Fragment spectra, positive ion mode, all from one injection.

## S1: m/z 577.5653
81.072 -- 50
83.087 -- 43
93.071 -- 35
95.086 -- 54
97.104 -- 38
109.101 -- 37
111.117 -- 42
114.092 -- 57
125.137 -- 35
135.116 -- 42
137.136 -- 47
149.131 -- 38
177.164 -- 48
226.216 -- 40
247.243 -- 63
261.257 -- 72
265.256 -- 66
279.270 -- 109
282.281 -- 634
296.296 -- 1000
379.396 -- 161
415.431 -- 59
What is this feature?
Tentative composition C37H73N2O2+. Estimated probability 0.54. RT = 539 s.
Peak formulas, by exact mass: 415.431 = C30H55+ | 379.396 = C26H51O+ | 296.296 = C19H38NO+ | 282.281 = C18H36NO+ | 279.270 = C19H35O+ | 261.257 = C19H33+ | 247.243 = C18H31+ | 226.216 = C14H28NO+ | 177.164 = C13H21+ | 135.116 = C10H15+ | 114.092 = C6H12NO+ | 111.117 = C8H15+ | 95.086 = C7H11+ | 83.087 = C6H11+

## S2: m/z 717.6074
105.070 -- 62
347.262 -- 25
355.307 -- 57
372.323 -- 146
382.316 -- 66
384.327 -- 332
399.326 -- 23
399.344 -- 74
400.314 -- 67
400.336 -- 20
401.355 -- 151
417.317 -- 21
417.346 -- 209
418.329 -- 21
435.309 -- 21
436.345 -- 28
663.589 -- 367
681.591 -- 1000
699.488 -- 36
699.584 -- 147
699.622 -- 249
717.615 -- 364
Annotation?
Tentative composition C44H81N2O5+. Estimated probability 0.82. RT = 536 s.
Peak formulas, by exact mass: 717.615 = C44H81N2O5+ precursor | 681.591 = C44H77N2O3+ (loss of 2 H2O) | 417.346 = C26H45N2O2+ | 401.355 = C26H45N2O+ | 399.344 = C24H47O4+ | 384.327 = C26H42NO+ | 105.070 = C8H9+

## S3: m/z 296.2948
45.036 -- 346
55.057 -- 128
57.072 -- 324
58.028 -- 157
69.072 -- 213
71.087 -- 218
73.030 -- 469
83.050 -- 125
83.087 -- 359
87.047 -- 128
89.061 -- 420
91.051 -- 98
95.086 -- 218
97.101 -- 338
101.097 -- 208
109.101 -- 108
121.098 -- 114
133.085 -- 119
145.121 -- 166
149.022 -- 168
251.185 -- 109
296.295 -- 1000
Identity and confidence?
Composition C19H38NO+; not identified further. A better scan would help confirm this. RT = 539 s

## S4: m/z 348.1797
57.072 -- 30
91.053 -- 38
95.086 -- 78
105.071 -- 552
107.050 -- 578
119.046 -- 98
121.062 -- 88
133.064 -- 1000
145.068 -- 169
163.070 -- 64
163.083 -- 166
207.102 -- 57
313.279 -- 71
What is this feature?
Likely formula C19H22O5 ([M+NH4]+, ion C19H26NO5+). Estimated probability 0.72. RT = 538 s.
Peak formulas, by exact mass: 207.102 = C12H15O3+ | 133.064 = C9H9O+ | 107.050 = C7H7O+ | 105.071 = C8H9+ | 95.086 = C7H11+
Ranked candidates for C19H22O5 [M+NH4]+: OCC(O)COc1ccc(Cc2ccc(OCC3CO3)cc2)cc1 18% | OCC(O)COc1ccccc1Cc1ccccc1OCC1CO1 6% | OCC(O)COc1ccccc1Cc1ccc(OCC2CO2)cc1 5% | none of these 71%

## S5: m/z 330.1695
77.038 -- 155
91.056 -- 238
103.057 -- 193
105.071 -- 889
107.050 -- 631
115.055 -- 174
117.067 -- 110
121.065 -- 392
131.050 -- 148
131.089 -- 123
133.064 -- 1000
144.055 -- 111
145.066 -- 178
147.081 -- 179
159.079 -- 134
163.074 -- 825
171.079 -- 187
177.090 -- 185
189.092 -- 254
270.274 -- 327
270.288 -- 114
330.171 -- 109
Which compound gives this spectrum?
Tentatively c1cc(OCC2CO2)ccc1Cc1ccc(OCC2CO2)cc1 or a related isomer (C19H20O4, [M+NH4]+). Class: Benzene and substituted derivatives. Estimated probability 0.55. RT = 544 s.
Peak formulas, by exact mass: 330.171 = C19H24NO4+ precursor | 189.092 = C12H13O2+ | 147.081 = C10H11O+ | 145.066 = C10H9O+ | 133.064 = C9H9O+ | 131.050 = C9H7O+ | 121.065 = C8H9O+ | 115.055 = C9H7+ | 107.050 = C7H7O+ | 105.071 = C8H9+ | 91.056 = C7H7+ | 77.038 = C6H5+
Ranked candidates for C19H20O4 [M+NH4]+: c1cc(OCC2CO2)ccc1Cc1ccc(OCC2CO2)cc1 30% | c1ccc(OCC2CO2)c(Cc2ccccc2OCC2CO2)c1 12% | c1ccc(OCC2CO2)c(Cc2ccc(OCC3CO3)cc2)c1 7% | none of these 51%

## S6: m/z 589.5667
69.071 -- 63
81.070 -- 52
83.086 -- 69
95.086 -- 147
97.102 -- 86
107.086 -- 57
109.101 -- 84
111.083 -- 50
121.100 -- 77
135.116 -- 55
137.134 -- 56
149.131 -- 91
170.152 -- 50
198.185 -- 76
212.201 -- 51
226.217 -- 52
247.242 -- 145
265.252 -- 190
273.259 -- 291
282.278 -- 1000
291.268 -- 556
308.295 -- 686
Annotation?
Tentative composition C38H73N2O2+. Estimated probability 0.71. RT = 534 s.
Peak formulas, by exact mass: 308.295 = C20H38NO+ | 291.268 = C20H35O+ | 282.278 = C18H36NO+ | 273.259 = C20H33+ | 265.252 = C18H33O+ | 247.242 = C18H31+ | 226.217 = C14H28NO+ | 212.201 = C13H26NO+ | 198.185 = C12H24NO+ | 137.134 = C10H17+ | 135.116 = C10H15+ | 109.101 = C8H13+ | 107.086 = C8H11+ | 97.102 = C7H13+ | 95.086 = C7H11+ | 83.086 = C6H11+ | 81.070 = C6H9+ | 69.071 = C5H9+

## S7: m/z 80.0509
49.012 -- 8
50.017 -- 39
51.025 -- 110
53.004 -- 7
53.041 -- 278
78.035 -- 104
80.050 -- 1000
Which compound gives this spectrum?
Composition C5H6N+; not identified further. RT = 544 s

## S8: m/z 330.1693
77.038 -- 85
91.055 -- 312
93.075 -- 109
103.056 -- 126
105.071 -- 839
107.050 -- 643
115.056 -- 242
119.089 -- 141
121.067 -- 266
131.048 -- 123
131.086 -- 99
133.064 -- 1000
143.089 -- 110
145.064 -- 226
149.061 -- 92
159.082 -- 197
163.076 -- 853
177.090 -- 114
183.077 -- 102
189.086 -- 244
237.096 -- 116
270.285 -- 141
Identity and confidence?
Tentatively c1cc(OCC2CO2)ccc1Cc1ccc(OCC2CO2)cc1 or a related isomer (C19H20O4, [M+NH4]+). Class: Benzene and substituted derivatives. Estimated probability 0.55. RT = 541 s.
Peak formulas, by exact mass: 177.090 = C11H13O2+ | 163.076 = C10H11O2+ | 159.082 = C11H11O+ | 149.061 = C9H9O2+ | 145.064 = C10H9O+ | 133.064 = C9H9O+ | 131.086 = C10H11+ | 131.048 = C9H7O+ | 107.050 = C7H7O+ | 105.071 = C8H9+ | 91.055 = C7H7+ | 77.038 = C6H5+
Ranked candidates for C19H20O4 [M+NH4]+: c1cc(OCC2CO2)ccc1Cc1ccc(OCC2CO2)cc1 30% | c1ccc(OCC2CO2)c(Cc2ccccc2OCC2CO2)c1 12% | c1ccc(OCC2CO2)c(Cc2ccc(OCC3CO3)cc2)c1 7% | none of these 51%

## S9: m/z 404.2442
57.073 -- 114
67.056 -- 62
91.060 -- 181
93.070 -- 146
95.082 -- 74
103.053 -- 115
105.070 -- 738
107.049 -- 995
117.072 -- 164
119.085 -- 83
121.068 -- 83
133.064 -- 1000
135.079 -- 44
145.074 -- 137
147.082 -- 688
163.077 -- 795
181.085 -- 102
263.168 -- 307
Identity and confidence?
Likely formula C23H33NO5 ([M+H]+, ion C23H34NO5+). Estimated probability 0.86. RT = 537 s.
Peak formulas, by exact mass: 181.085 = C10H13O3+ | 163.077 = C10H11O2+ | 133.064 = C9H9O+ | 119.085 = C9H11+ | 107.049 = C7H7O+ | 105.070 = C8H9+ | 103.053 = C8H7+ | 93.070 = C7H9+

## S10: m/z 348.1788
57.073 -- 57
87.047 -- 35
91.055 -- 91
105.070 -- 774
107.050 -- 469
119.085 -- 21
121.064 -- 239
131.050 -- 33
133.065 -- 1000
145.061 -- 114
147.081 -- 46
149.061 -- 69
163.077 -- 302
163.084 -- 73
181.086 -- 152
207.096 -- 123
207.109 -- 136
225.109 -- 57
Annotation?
Likely formula C19H22O5 ([M+NH4]+, ion C19H26NO5+). Estimated probability 0.74. RT = 541 s.
Peak formulas, by exact mass: 181.086 = C10H13O3+ | 163.077 = C10H11O2+ | 147.081 = C10H11O+ | 133.065 = C9H9O+ | 121.064 = C8H9O+ | 107.050 = C7H7O+ | 105.070 = C8H9+ | 91.055 = C7H7+
Ranked candidates for C19H22O5 [M+NH4]+: OCC(O)COc1ccc(Cc2ccc(OCC3CO3)cc2)cc1 18% | OCC(O)COc1ccccc1Cc1ccccc1OCC1CO1 6% | OCC(O)COc1ccccc1Cc1ccc(OCC2CO2)cc1 5% | none of these 71%

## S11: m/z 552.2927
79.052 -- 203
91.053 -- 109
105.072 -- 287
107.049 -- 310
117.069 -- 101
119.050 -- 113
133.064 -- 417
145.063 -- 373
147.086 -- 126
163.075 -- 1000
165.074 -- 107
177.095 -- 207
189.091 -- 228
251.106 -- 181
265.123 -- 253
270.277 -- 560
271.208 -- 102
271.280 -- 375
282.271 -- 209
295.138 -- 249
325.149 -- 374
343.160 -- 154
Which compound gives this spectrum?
Tentative composition C32H42NO7+. A better scan would help confirm this. RT = 539 s

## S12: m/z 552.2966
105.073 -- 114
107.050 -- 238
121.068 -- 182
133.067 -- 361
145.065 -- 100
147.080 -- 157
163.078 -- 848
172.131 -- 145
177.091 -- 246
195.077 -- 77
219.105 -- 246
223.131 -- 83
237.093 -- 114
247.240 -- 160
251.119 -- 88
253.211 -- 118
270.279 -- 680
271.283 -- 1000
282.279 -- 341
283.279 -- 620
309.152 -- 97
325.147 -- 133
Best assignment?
Tentative composition C32H42NO7+. A better scan would help confirm this. Much of the strong signal is not assigned to this ion. RT = 537 s

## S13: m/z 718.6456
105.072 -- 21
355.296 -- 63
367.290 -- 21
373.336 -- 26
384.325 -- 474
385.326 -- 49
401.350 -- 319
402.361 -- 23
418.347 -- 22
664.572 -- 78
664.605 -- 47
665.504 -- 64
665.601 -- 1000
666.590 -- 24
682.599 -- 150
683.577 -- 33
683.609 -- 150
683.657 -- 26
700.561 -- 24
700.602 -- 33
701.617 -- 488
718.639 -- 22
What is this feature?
Tentative composition C44H84N3O4+. Estimated probability 0.83. RT = 541 s.
Peak formulas, by exact mass: 718.639 = C44H84N3O4+ precursor | 701.617 = C44H81N2O4+ (loss of NH3) | 683.609 = C44H79N2O3+ (loss of H2O + NH3) | 665.601 = C44H77N2O2+ (loss of 2 H2O + NH3) | 355.296 = C20H39N2O3+
Ranked candidates for C44H80N2O4 [M+NH4]+: CCCCCCC(O)CCCCCCCCCCC(=O)NCc1cccc(CNC(=O)CCCCCCCCCCC(O)CCCCCC)c1 30% | CCCCCCC(O)CCCCCCCCCCC(=O)NCc1ccc(CNC(=O)CCCCCCCCCCC(O)CCCCCC)cc1 8% | none of these 62%

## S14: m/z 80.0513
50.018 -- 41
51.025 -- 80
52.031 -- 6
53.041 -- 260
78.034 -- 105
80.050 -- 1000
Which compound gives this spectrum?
Composition C5H6N+; not identified further. RT = 539 s

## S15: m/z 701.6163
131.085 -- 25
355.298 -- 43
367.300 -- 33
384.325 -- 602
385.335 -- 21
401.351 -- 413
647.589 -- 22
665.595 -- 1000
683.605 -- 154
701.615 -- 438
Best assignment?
Tentatively CCCCCCC(O)CCCCCCCCCCC(=O)NCc1cccc(CNC(=O)CCCCCCCCCCC(O)CCCCCC)c1 or a related isomer (C44H80N2O4, [M+H]+). Estimated probability 0.55. RT = 541 s.
Peak formulas, by exact mass: 701.615 = C44H81N2O4+ precursor | 683.605 = C44H79N2O3+ (loss of H2O) | 665.595 = C44H77N2O2+ (loss of 2 H2O) | 401.351 = C26H45N2O+ | 384.325 = C26H42NO+
Ranked candidates for C44H80N2O4 [M+H]+: CCCCCCC(O)CCCCCCCCCCC(=O)NCc1cccc(CNC(=O)CCCCCCCCCCC(O)CCCCCC)c1 55% | CCCCCCC(O)CCCCCCCCCCC(=O)NCc1ccc(CNC(=O)CCCCCCCCCCC(O)CCCCCC)cc1 5% | none of these 40%

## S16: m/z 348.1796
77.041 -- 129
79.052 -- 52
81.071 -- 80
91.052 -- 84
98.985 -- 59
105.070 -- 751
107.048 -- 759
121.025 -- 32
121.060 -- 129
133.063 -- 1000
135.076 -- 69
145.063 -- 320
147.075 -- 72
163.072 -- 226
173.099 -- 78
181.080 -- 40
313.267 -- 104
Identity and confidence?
Fragments with one fitting formula: 147.075 C5H11N2O3+, 105.070 C8H9+, 81.071 C6H9+. RT = 539 s

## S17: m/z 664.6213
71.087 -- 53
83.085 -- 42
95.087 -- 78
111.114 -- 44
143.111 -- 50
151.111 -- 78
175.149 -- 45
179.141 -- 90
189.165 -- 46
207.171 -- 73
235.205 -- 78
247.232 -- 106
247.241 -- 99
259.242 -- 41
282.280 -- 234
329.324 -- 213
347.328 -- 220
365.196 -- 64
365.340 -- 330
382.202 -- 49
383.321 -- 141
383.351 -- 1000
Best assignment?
Tentative composition C42H82NO4+. A better scan would help confirm this. Estimated probability 0.80. RT = 535 s.
Peak formulas, by exact mass: 383.351 = C24H47O3+ | 365.340 = C24H45O2+ | 282.280 = C18H36NO+ | 259.242 = C19H31+ | 247.241 = C18H31+ | 235.205 = C16H27O+ | 189.165 = C14H21+ | 175.149 = C13H19+ | 151.111 = C10H15O+ | 95.087 = C7H11+ | 83.085 = C6H11+ | 71.087 = C5H11+

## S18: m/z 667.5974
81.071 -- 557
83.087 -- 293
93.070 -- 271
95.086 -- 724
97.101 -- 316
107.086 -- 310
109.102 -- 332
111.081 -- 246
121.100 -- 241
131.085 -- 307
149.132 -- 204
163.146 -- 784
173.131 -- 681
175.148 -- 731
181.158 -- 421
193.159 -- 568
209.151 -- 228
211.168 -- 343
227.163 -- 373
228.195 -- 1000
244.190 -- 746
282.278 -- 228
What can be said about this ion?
Fragments with one fitting formula: 109.102 C8H13+, 107.086 C8H11+, 97.101 C7H13+, 95.086 C7H11+, 93.070 C7H9+, 81.071 C6H9+. RT = 540 s

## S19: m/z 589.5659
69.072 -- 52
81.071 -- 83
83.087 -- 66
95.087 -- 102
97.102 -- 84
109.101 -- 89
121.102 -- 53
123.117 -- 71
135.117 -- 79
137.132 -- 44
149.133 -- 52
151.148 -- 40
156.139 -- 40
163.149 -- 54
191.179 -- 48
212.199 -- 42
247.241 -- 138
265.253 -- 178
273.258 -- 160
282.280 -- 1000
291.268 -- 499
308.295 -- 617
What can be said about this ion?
Likely formula C38H72N2O2 ([M+H]+, ion C38H73N2O2+). Estimated probability 0.71. RT = 539 s.
Peak formulas, by exact mass: 308.295 = C20H38NO+ | 291.268 = C20H35O+ | 282.280 = C18H36NO+ | 273.258 = C20H33+ | 265.253 = C18H33O+ | 247.241 = C18H31+ | 191.179 = C14H23+ | 163.149 = C12H19+ | 156.139 = C9H18NO+ | 151.148 = C11H19+ | 149.133 = C11H17+ | 137.132 = C10H17+ | 135.117 = C10H15+ | 123.117 = C9H15+ | 121.102 = C9H13+ | 109.101 = C8H13+ | 97.102 = C7H13+ | 95.087 = C7H11+ | 83.087 = C6H11+ | 81.071 = C6H9+

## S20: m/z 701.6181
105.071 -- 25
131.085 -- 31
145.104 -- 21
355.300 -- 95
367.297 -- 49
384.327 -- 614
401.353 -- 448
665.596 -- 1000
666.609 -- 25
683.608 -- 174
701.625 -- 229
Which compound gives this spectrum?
Tentatively CCCCCCC(O)CCCCCCCCCCC(=O)NCc1cccc(CNC(=O)CCCCCCCCCCC(O)CCCCCC)c1 or a related isomer (C44H80N2O4, [M+H]+). Class: Fatty Acyls. Estimated probability 0.55. RT = 538 s.
Peak formulas, by exact mass: 701.625 = C44H81N2O4+ precursor | 683.608 = C44H79N2O3+ (loss of H2O) | 665.596 = C44H77N2O2+ (loss of 2 H2O) | 401.353 = C26H45N2O+ | 384.327 = C26H42NO+ | 355.300 = C25H39O+
Ranked candidates for C44H80N2O4 [M+H]+: CCCCCCC(O)CCCCCCCCCCC(=O)NCc1cccc(CNC(=O)CCCCCCCCCCC(O)CCCCCC)c1 55% | CCCCCCC(O)CCCCCCCCCCC(=O)NCc1ccc(CNC(=O)CCCCCCCCCCC(O)CCCCCC)cc1 5% | none of these 40%

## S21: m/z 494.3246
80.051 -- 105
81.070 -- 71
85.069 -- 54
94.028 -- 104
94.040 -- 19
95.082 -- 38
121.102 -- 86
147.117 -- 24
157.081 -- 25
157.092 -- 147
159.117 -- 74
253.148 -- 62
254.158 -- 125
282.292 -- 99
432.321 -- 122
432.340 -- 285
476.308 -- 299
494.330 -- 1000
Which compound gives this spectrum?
Fragments with one fitting formula: 147.117 C11H15+, 121.102 C9H13+, 81.070 C6H9+. RT = 534 s

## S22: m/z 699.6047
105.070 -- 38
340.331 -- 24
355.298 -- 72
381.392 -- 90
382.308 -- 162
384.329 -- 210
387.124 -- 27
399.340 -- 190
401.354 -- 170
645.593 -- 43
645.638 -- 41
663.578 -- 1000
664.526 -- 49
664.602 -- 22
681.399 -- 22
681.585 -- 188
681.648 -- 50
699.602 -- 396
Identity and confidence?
Tentative composition C44H79N2O4+. Another ion of the same compound would help confirm this. Estimated probability 0.78. RT = 543 s.
Peak formulas, by exact mass: 699.602 = C44H79N2O4+ precursor | 663.578 = C44H75N2O2+ (loss of 2 H2O) | 645.593 = C41H77N2O3+ (loss of C3H2O) | 401.354 = C26H45N2O+ | 399.340 = C26H43N2O+ | 384.329 = C26H42NO+

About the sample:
Instrument: TripleTOF 5600
Study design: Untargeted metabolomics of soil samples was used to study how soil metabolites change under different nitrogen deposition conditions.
Method: positive mode, TripleTOF 5600
Run type: pooled QC
Project: Nitrogen deposition soil samples
Tags: untargeted soil metabolomics
